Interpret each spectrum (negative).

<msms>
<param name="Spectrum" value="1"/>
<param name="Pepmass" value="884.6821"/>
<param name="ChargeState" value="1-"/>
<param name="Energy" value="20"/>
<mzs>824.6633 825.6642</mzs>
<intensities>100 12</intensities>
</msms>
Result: Probably HexCer 42:2;O3, C48H91NO9, as [M+CH3COO]-. (p = 0.72). It comes off at 11.8 min.
Annotated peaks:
m/z 824.6633 C48H90NO9- (C2H4O2 lost)

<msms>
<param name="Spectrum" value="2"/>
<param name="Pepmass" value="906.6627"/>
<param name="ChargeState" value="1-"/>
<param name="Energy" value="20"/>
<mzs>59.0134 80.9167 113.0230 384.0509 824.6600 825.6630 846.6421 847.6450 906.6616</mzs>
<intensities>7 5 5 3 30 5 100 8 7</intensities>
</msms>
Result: Tentative composition C50H93NNaO11-. This ion alone may not settle the call. (p = 0.89). It comes off at 11.9 min.
Annotated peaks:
m/z 906.6616 C50H93NNaO11- (precursor)
m/z 846.6421 C48H89NNaO9- (C2H4O2 lost)
m/z 59.0134 C2H3O2-

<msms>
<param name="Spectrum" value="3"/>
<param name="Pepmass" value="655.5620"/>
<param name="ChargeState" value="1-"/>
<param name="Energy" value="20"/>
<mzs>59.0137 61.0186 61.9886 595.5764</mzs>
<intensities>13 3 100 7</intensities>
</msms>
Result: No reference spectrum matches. Formula candidates: C38H75N2O6- (72% of fragment height). Small ions: 59.0137 C2H3O2-. It comes off at 11.9 min.

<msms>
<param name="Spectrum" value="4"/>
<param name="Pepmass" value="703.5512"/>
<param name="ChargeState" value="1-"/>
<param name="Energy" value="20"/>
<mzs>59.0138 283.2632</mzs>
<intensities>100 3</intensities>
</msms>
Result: Tentative composition C43H75O7-. (p = 0.90). It comes off at 11.9 min.
Annotated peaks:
m/z 59.0138 C2H3O2-

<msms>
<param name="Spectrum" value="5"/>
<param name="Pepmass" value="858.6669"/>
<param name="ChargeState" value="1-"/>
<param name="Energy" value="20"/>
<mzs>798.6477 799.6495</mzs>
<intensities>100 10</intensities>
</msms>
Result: Likely formula C46H89NO9 ([M+CH3COO]-, ion C48H92NO11-). (p = 0.84). It comes off at 11.8 min.
Annotated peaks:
m/z 798.6477 C46H88NO9- (C2H4O2 lost)

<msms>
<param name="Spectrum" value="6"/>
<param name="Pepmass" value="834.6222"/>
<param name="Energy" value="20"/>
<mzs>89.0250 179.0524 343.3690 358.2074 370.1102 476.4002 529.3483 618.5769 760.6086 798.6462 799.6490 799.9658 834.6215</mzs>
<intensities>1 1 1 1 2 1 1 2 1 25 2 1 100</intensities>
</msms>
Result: Probably HexCer 40:1;O3, C46H89NO9, as [M+Cl]-. This ion alone may not settle the call. (p = 0.74). It comes off at 11.9 min.
Annotated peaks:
m/z 834.6215 C46H89ClNO9- (precursor)
m/z 798.6462 C46H88NO9- (HCl lost)
m/z 529.3483 C26H54ClO8-
m/z 89.0250 C3H5O3-

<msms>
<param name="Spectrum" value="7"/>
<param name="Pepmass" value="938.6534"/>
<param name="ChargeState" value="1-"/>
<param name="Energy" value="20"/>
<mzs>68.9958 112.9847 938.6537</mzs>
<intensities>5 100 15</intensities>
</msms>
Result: Probably HexCer 42:2;O3, C48H91NO9, as [M+CF3COO]-. This ion alone may not settle the call. (p = 0.75). It comes off at 11.9 min.
Annotated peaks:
m/z 938.6537 C50H91F3NO11- (precursor)
m/z 112.9847 C2F3O2-
m/z 68.9958 CF3-

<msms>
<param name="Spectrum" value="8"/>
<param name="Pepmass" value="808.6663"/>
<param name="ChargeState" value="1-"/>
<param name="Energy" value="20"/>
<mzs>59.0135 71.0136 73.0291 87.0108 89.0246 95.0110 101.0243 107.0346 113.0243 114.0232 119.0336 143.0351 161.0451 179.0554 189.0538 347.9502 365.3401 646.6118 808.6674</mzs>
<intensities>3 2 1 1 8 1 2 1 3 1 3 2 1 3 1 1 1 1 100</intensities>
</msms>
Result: Likely formula C48H91NO8 ([M-H]-, ion C48H90NO8-). (p = 0.89). It comes off at 11.9 min.
Annotated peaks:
m/z 808.6674 C48H90NO8- (precursor)
m/z 646.6118 C42H80NO3-
m/z 365.3401 C24H45O2-
m/z 179.0554 C6H11O6-
m/z 161.0451 C6H9O5-
m/z 143.0351 C6H7O4-
m/z 113.0243 C5H5O3-
m/z 107.0346 C3H7O4-
m/z 101.0243 C4H5O3-
m/z 89.0246 C3H5O3-
m/z 73.0291 C3H5O2-
m/z 71.0136 C3H3O2-
m/z 59.0135 C2H3O2-

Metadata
Organism listed for the study: Mesocricetus auratus
MS platform: Agilent 6545 QTOF
Preparation in this study: Right brain hemisphere snap-frozen, lipids extracted at CEMBIO; reversed-phase UHPLC (Poroshell 120 EC-C18) with Agilent 6545 QTOF-MS, positive and negative ESI, iterative MS/MS.
Sample: chromatography: Reversed phase; Agilent InfinityLab Poroshell 120 EC-C18 (100 x 3mm,2.7um); material: Brain
Data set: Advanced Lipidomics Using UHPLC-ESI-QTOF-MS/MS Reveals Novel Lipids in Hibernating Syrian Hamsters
